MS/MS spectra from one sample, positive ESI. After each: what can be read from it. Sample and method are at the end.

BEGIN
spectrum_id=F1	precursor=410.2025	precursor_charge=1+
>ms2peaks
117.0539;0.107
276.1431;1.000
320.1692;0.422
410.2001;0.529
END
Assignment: Ion formula probably C17H32NO10+. Retention time: 3.6 min.
Peaks: m/z 117.0539 C5H9O3+ | m/z 276.1431 C12H22NO6+ | m/z 320.1692 C14H26NO7+ (loss of C3H6O3) | m/z 410.2001 C17H32NO10+ precursor

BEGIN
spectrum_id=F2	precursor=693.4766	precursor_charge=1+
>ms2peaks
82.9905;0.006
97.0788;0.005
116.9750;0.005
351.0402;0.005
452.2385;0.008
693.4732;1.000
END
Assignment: Ion formula probably C34H70NaO12+. Another ion of the same compound would help confirm this. Retention time: 9.7 min.

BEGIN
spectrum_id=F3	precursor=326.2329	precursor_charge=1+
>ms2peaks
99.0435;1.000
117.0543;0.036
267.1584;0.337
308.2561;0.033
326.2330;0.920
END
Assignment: Ion formula probably C18H32NO4+. Retention time: 7.2 min.
Peaks: m/z 99.0435 C5H7O2+ | m/z 267.1584 C15H23O4+ (loss of C3H9N) | m/z 326.2330 C18H32NO4+ precursor

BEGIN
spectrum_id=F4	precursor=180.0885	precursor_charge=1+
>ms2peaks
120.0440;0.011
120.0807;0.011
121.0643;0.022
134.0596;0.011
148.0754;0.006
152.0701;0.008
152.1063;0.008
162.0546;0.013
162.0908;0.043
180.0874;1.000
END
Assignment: Ion formula probably C7H10N5O+. The call may need more than this one scan. Retention time: 1.0 min.

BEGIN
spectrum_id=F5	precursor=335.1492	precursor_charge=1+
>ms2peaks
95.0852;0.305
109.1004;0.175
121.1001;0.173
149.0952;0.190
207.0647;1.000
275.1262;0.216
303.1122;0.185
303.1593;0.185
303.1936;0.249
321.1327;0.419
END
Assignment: Likely formula C18H22O6 ([M+H]+, ion C18H23O6+). Retention time: 8.5 min.
Ranked candidates for C18H22O6 [M+H]+: COC(=O)CCC(C)=CCc1c(O)c2c(c(C)c1OC)COC2=O: 0.30 | COc1c(C)c2c(c(O)c1CC=C(C)CC(C)C(=O)O)C(=O)OC2: 0.12 | COc1c(C)c2c(c(O)c1CCC(C)C=C(C)C(=O)O)C(=O)OC2: 0.05 | something else: 0.53
Peaks: m/z 95.0852 C7H11+ | m/z 109.1004 C8H13+ | m/z 121.1001 C9H13+ | m/z 149.0952 C10H13O+ | m/z 207.0647 C11H11O4+ | m/z 275.1262 C16H19O4+ (loss of C2H4O2) | m/z 321.1327 C17H21O6+ (loss of CH2)

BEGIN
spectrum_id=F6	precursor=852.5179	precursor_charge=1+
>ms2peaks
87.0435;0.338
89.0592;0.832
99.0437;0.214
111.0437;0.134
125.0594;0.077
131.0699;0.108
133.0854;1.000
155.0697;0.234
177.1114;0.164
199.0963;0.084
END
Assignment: Ion formula probably C38H78NO19+. Another ion of the same compound would help confirm this. Retention time: 4.6 min.
Peaks: m/z 87.0435 C4H7O2+ | m/z 89.0592 C4H9O2+ | m/z 99.0437 C5H7O2+ | m/z 111.0437 C6H7O2+ | m/z 125.0594 C7H9O2+ | m/z 131.0699 C6H11O3+ | m/z 133.0854 C6H13O3+ | m/z 155.0697 C8H11O3+ | m/z 177.1114 C8H17O4+ | m/z 199.0963 C10H15O4+

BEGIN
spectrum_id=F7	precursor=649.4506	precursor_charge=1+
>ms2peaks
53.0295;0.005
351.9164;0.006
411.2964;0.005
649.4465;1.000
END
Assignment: Composition C32H66NaO11+; not identified further. Another ion of the same compound would help confirm this. Retention time: 10.6 min.

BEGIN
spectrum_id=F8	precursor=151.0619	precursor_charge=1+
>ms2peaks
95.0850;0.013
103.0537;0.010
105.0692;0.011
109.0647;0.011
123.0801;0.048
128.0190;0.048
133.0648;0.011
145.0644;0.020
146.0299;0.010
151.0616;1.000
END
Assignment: Small ions: 109.0647 C7H9O+, 105.0692 C8H9+, 103.0537 C8H7+. Formula: undetermined. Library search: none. Retention time: 0.9 min.

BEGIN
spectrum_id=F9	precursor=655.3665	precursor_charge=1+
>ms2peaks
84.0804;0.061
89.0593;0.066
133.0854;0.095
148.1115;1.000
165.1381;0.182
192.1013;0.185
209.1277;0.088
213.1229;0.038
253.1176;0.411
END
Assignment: Small ions: 165.1381 C10H17N2+, 148.1115 C10H14N+, 133.0854 C6H13O3+, 89.0593 C4H9O2+, 84.0804 C5H10N+. Ranked ion formulas (unconfirmed): C29H55N2O14+, score 0.17. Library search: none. Retention time: 3.3 min.

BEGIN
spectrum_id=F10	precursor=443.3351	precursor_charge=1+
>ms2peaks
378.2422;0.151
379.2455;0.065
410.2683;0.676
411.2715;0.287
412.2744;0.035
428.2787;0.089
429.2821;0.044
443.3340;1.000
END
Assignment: Composition C23H48NaO6+; not identified further. Another ion of the same compound would help confirm this. Some main peaks are unassigned, so the spectrum may be mixed. Retention time: 11.4 min.

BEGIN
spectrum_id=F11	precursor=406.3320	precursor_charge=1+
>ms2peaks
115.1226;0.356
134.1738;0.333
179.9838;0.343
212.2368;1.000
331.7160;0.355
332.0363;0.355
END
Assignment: Likely formula C25H43NO3 ([M+H]+, ion C25H44NO3+). Retention time: 8.5 min.

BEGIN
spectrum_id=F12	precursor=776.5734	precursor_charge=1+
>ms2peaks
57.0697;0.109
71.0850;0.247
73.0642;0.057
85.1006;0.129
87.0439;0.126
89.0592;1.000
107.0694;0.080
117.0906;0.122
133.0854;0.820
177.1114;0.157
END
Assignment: Likely formula C38H78O14 ([M+NH4]+, ion C38H82NO14+). Retention time: 10.0 min.
Ranked candidates for C38H78O14 [M+NH4]+: CCCCCCCCCCCCOCCOCCOCCOCCOCCOCCOCCOCCOCCOCCOCCOCCOCCO: 0.30 | something else: 0.70
Peaks: m/z 57.0697 C4H9+ | m/z 71.0850 C5H11+ | m/z 73.0642 C4H9O+ | m/z 85.1006 C6H13+ | m/z 87.0439 C4H7O2+ | m/z 89.0592 C4H9O2+ | m/z 107.0694 C4H11O3+ | m/z 117.0906 C6H13O2+ | m/z 133.0854 C6H13O3+ | m/z 177.1114 C8H17O4+

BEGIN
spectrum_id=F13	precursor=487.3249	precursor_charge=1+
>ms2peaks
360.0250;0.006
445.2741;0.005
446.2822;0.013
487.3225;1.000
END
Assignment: Ion formula probably C24H48NaO8+. Retention time: 8.8 min.
Ranked candidates for C24H48O8 [M+Na]+: CCCCCCCCCCCC(=O)OCCOCCOCCOCCOCCOCCO: 0.10 | something else: 0.90
Peaks: m/z 445.2741 C21H42NaO8+ (loss of C3H6) | m/z 487.3225 C24H48NaO8+ precursor

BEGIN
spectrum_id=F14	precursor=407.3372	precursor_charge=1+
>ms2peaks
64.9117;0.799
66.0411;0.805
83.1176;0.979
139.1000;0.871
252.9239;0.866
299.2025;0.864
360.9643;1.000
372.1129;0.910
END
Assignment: Composition C22H47O6+; not identified further. A better scan would help confirm this. Retention time: 9.6 min.

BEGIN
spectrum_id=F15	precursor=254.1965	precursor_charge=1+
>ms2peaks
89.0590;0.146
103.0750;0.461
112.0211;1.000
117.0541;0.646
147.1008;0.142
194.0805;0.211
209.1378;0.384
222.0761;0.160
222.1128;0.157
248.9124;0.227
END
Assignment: Ion formula probably C11H28NO5+. A better scan would help confirm this. Retention time: 0.7 min.

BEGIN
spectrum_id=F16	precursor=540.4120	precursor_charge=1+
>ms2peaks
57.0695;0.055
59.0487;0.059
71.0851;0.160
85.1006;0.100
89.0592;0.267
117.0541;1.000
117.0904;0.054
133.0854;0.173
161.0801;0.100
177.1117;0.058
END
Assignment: Likely CCCCCCCCCCCCOCCOCCOCCOCCOCCOCCOCC(=O)OC or a close isomer (C27H54O9, [M+NH4]+). Class: Carboxylic acids and derivatives. Retention time: 10.5 min.
Ranked candidates for C27H54O9 [M+NH4]+: CCCCCCCCCCCCOCCOCCOCCOCCOCCOCCOCC(=O)OC: 0.75 | something else: 0.25
Peaks: m/z 57.0695 C4H9+ | m/z 59.0487 C3H7O+ | m/z 71.0851 C5H11+ | m/z 85.1006 C6H13+ | m/z 89.0592 C4H9O2+ | m/z 117.0541 C5H9O3+ | m/z 117.0904 C6H13O2+ | m/z 133.0854 C6H13O3+ | m/z 161.0801 C7H13O4+ | m/z 177.1117 C8H17O4+

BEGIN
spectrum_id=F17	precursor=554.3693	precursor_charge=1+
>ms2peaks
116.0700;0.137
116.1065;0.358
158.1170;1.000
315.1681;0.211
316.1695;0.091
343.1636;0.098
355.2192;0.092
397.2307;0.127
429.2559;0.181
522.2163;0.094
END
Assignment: Likely formula C30H51NO8 ([M+H]+, ion C30H52NO8+). Retention time: 8.4 min.
Ranked candidates for C30H51NO8 [M+H]+: CCC1OC(=O)CC(O)C(C)C(OC2OC(C)CC(N(C)C)C2O)C(C)CC(C)C(=O)C=CC2(C)OC2C1C: 0.37 | CCC1OC(=O)C(C)=CC(C)C(OC2OC(C)CC(N(C)C)C2O)C(C)(OC)CC(C)C(=O)C(C)=CC1(C)O: 0.17 | Izenamicin B2, CCC1OC(=O)CC(O)C(C)C(OC2OC(C)CC(N(C)C)C2O)C(C)CC(C)C(=O)C=CC(C)=CC1CO: 0.12 | CCC1OC(=O)C(C)C(O)C(C)C(OC2OC(C)CC(N(C)C)C2O)C(C)(OC)CC(C)=C2OC1(C)C=C2C: 0.05 | something else: 0.29
Peaks: m/z 116.0700 C5H10NO2+ | m/z 116.1065 C6H14NO+ | m/z 158.1170 C8H16NO2+

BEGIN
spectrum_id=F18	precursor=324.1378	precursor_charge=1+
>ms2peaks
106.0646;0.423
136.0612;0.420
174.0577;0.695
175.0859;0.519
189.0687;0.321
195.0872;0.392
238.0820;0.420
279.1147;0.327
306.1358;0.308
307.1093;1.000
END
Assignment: Neutral losses: NH3 to 307.1093, CH3NO to 279.1147. Ranked ion formulas (unconfirmed): C15H22N3O3S+, score 0.84. Assuming C15H22N3O3S+: peaks explained: 307.1093 C15H19N2O3S+, 279.1147 C14H19N2O2S+, 189.0687 C7H13N2O2S+, 175.0859 C10H11N2O+, 174.0577 C7H12NO2S+, 106.0646 C7H8N+. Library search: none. Retention time: 2.3 min.

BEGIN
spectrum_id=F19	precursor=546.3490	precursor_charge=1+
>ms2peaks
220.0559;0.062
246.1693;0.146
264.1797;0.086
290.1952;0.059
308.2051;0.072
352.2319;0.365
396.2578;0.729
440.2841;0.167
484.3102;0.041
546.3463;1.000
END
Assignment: Likely formula C24H51NO12 ([M+H]+, ion C24H52NO12+). Retention time: 2.9 min.
Ranked candidates for C24H51NO12 [M+H]+: OCCOCCOCCOCCN(CCOCCOCCOCCO)CCOCCOCCOCCO: 0.10 | something else: 0.90
Peaks: m/z 246.1693 C12H24NO4+ | m/z 264.1797 C12H26NO5+ | m/z 290.1952 C14H28NO5+ | m/z 308.2051 C14H30NO6+ | m/z 352.2319 C16H34NO7+ | m/z 396.2578 C18H38NO8+ | m/z 440.2841 C20H42NO9+ | m/z 484.3102 C22H46NO10+ (loss of C2H6O2) | m/z 546.3463 C24H52NO12+ precursor

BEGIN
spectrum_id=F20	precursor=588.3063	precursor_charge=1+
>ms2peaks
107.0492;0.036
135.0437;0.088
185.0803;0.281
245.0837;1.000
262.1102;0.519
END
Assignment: Ranked ion formulas (unconfirmed): C25H50NO12S+, score 0.08. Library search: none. Retention time: 3.0 min.

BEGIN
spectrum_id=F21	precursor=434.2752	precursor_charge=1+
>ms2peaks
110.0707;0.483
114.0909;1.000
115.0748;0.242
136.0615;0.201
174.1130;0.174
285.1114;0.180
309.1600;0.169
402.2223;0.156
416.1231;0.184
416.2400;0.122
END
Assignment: Composition C21H40NO8+; not identified further. A better scan would help confirm this. Retention time: 6.7 min.
Peaks: m/z 115.0748 C6H11O2+ | m/z 402.2223 C20H34O8+• | m/z 416.2400 C21H36O8+•

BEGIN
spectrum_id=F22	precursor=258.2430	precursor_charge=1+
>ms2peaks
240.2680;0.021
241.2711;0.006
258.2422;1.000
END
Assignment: Composition C15H32NO2+; not identified further. A better scan would help confirm this. Retention time: 7.4 min.

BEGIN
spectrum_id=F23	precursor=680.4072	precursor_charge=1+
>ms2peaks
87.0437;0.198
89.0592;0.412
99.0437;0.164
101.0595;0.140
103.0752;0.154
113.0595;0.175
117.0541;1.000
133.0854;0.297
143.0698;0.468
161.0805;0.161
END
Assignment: Small ions: 161.0805 C7H13O4+, 143.0698 C7H11O3+, 133.0854 C6H13O3+, 117.0541 C5H9O3+, 113.0595 C6H9O2+, 103.0752 C5H11O2+, 101.0595 C5H9O2+, 99.0437 C5H7O2+, 89.0592 C4H9O2+, 87.0437 C4H7O2+. Formula: undetermined. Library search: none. Retention time: 5.6 min.

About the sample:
Source given for the study: environmental samples
Acquired on: LTQ Orbitrap Elite
Study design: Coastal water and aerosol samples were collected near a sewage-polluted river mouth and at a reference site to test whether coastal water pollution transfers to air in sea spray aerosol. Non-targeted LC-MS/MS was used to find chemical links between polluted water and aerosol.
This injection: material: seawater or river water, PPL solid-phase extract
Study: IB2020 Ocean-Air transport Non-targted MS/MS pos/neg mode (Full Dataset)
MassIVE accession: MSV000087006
